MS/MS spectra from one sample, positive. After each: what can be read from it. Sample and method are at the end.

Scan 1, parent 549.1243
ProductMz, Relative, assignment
303.0761, 4, 
302.0714, 19, 
301.0701, 100, C16H13O6+
286.0459, 17, 
Annotation: Tentatively Luteolin 4'-methyl ether 7-(6''-malonylglucoside), COc1ccc(-c2cc(=O)c3c(O)cc(OC4OC(COC(=O)CC(=O)O)C(O)C(O)C4O)cc3o2)cc1O or a related isomer (C25H24O14, [M+H]+). tR 4.4 min.
Structure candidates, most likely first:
  0.17 Luteolin 4'-methyl ether 7-(6''-malonylglucoside), COc1ccc(-c2cc(=O)c3c(O)cc(OC4OC(COC(=O)CC(=O)O)C(O)C(O)C4O)cc3o2)cc1O as [M+H]+
  0.06 Chrysoeriol 7-O-(6''-malonyl-glucoside), COc1cc(-c2cc(=O)c3c(O)cc(OC4OC(COC(=O)CC(=O)O)C(O)C(O)C4O)cc3o2)ccc1O as [M+H]+
  0.05 Peonidin 3-(6''-malonyl-glucoside), COc1cc(-c2[o+]c3cc(O)cc(O)c3cc2OC2OC(COC(=O)CC(=O)O)C(O)C(O)C2O)ccc1O as [M]+
  0.72 not listed

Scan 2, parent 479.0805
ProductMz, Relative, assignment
305.0556, 6, 
304.0511, 29, 
303.0490, 100, C15H11O7+ (loss of C6H8O6)
302.0363, 3, 
Annotation: Tentatively Quercetin-3-O-glucuronide, O=C(O)C1OC(Oc2c(-c3ccc(O)c(O)c3)oc3cc(O)cc(O)c3c2=O)C(O)C(O)C1O or a related isomer (C21H18O13, [M+H]+). tR 3.6 min.
Structure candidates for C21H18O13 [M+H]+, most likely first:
  0.10 Quercetin-3-O-glucuronide, O=C(O)C1OC(Oc2c(-c3ccc(O)c(O)c3)oc3cc(O)cc(O)c3c2=O)C(O)C(O)C1O
  0.04 Quercetin 7-glucuronide, O=C(O)C1OC(Oc2cc(O)c3c(=O)c(O)c(-c4ccc(O)c(O)c4)oc3c2)C(O)C(O)C1O
  0.86 not listed

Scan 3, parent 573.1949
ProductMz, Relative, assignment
573.1960, 100, C29H33O12+ (precursor)
309.1826, 3, C21H25O2+
249.1101, 5, C14H17O4+
197.0775, 6, C10H13O4+
181.0830, 3, 
177.0532, 4, C10H9O3+
164.0421, 4, 
163.0394, 4, C9H7O3+
145.0260, 3, C9H5O2+
Annotation: Best ion formula, uncertain: C29H33O12+. tR 4.2 min.
Structure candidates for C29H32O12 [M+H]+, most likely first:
  0.17 COC(=O)C1(O)CC(O)C(OC(=O)C=Cc2ccc(OC)c(O)c2)C(OC(=O)C=Cc2ccc(OC)c(OC)c2)C1
  0.09 CCCCOC1(C(=O)O)CC(OC(=O)C=Cc2ccc(O)c(O)c2)C(O)C(OC(=O)C=Cc2ccc(O)c(O)c2)C1
  0.07 COC(=O)C1(O)CC(OC(=O)C=Cc2ccc(OC)c(O)c2)C(O)C(OC(=O)C=Cc2ccc(OC)c(OC)c2)C1
  0.06 CCCCOC(=O)C1(O)CC(O)C(OC(=O)C=Cc2ccc(O)c(O)c2)C(OC(=O)C=Cc2ccc(O)c(O)c2)C1
  0.61 not listed

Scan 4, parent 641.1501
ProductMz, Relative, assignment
319.0699, 3, 
318.0681, 21, 
317.0652, 100, 
304.0568, 2, 
303.0491, 13, C15H11O7+
302.0419, 8, 
163.0364, 6, C9H7O3+
Annotation: C31H29O15+; most likely C31H29O15 as [M]+. No structure assigned. tR 4.3 min.
Structure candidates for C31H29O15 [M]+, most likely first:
  0.46 COc1cc(-c2[o+]c3cc(O)cc(O)c3cc2OC2OC(COC(=O)C=Cc3ccc(O)c(O)c3)C(O)C(O)C2O)cc(O)c1O
  0.54 not listed

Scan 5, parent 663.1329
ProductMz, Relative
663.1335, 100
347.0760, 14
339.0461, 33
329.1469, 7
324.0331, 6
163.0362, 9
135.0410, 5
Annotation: Best ion formula, uncertain: C31H28NaO15+. tR 4.3 min.
Structure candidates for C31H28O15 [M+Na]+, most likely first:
  0.17 COc1c(OC2OC(COC(=O)C=Cc3ccc(O)c(O)c3)C(O)C(O)C2O)cc2oc(-c3ccc(O)c(O)c3)cc(=O)c2c1O
  0.06 COc1cc(-c2oc3cc(O)cc(O)c3c(=O)c2OC2OC(COC(=O)C=Cc3ccc(O)c(O)c3)C(O)C(O)C2O)ccc1O
  0.06 COc1cc(-c2oc3cc(=O)cc(O)c-3cc2OC2OC(COC(=O)C=Cc3ccc(O)c(O)c3)C(O)C(O)C2O)cc(O)c1O
  0.04 COc1ccc(-c2oc3cc(O)cc(O)c3c(=O)c2OC2OC(COC(=O)C=Cc3ccc(O)c(O)c3)C(O)C(O)C2O)cc1O
  0.67 not listed

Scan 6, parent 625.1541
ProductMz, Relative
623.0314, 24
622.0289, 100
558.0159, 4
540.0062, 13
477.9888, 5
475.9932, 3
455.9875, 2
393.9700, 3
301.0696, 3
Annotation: Composition C31H29O14+; not identified further. This scan alone may not settle the call. Much of the strong signal is not assigned to this ion. tR 4.5 min.

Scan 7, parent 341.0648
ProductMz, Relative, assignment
297.0731, 10, C17H13O5+ (loss of CO2)
295.0579, 29, C17H11O5+ (loss of CH2O2)
280.0695, 17, 
279.0639, 73, C17H11O4+ (loss of CH2O3)
277.0478, 13, C17H9O4+ (loss of CH2O2 + H2O)
267.0637, 22, C16H11O4+ (loss of C2H2O3)
261.0549, 22, C17H9O3+ (loss of CH4O4)
253.0473, 26, C15H9O4+ (loss of C3H4O3)
252.0708, 12, 
251.0693, 71, C16H11O3+ (loss of C2H2O4)
249.0532, 38, C16H9O3+ (loss of C2H4O4)
239.0687, 12, C15H11O3+ (loss of C3H2O4)
234.0631, 17, 
233.0581, 53, C16H9O2+ (loss of C2H4O5)
227.0202, 10, 
225.0525, 10, C14H9O3+ (loss of C4H4O4)
223.0739, 100, C15H11O2+ (loss of C3H2O5)
221.0566, 33, C15H9O2+ (loss of C3H4O5)
209.0123, 8, 
205.0642, 37, C15H9O+ (loss of C3H4O6)
203.0320, 9, C11H7O4+ (loss of C7H6O3)
190.9994, 8, 
187.0368, 30, C11H7O3+ (loss of C7H6O4)
177.0687, 20, C14H9+ (loss of C4H4O7)
163.0380, 11, C9H7O3+ (loss of C9H6O4)
159.0432, 29, C10H7O2+ (loss of C8H6O5)
137.0225, 16, C7H5O3+
131.0477, 28, C9H7O+
Annotation: Composition C18H13O7+; not identified further. tR 3.7 min.
Structure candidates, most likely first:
  0.30 Przewalskinic acid A, O=C(O)C=Cc1ccc(O)c2c1C(C(=O)O)C(c1ccc(O)c(O)c1)O2 as [M+H-H2O]+
  0.07 Salvianolic acid G, O=C(O)C1Cc2ccc(O)c3c2C(=Cc2ccc(O)c(O)c2O3)C1=O as [M+H]+
  0.04 O=C(O)C=Cc1ccc(O)c(O)c1C(=Cc1ccc(O)c(O)c1)C(=O)O as [M+H-H2O]+
  0.59 not listed

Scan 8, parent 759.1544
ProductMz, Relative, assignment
759.1535, 100, C36H32NaO17+ (precursor)
757.1110, 3, 
595.0761, 2, 
581.1158, 3, 
580.1140, 18, 
579.1107, 54, 
577.0688, 3, 
562.1035, 4, 
561.1009, 14, 
533.1016, 3, 
417.0480, 3, 
400.0714, 2, 
399.0691, 12, 
397.0258, 4, 
384.0768, 14, 
383.0732, 71, 
382.0616, 4, 
381.0584, 17, 
353.0614, 3, 
323.0530, 3, 
221.0404, 17, 
203.0295, 3, C9H8NaO4+
201.0153, 3, 
185.0196, 13, 
181.0469, 4, 
163.0374, 18, C9H7O3+
139.0370, 4, 
135.0422, 2, 
Annotation: C36H32NaO17+; most likely C36H32O17 as [M+Na]+. No structure assigned. This ion alone may not settle the call. tR 4.0 min.

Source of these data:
Source given for the study: food metagenome
Acquired on: maXis
Sample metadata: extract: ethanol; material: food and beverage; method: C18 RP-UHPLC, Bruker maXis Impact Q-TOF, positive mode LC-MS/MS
Study: Global Foodomics dataset 3500
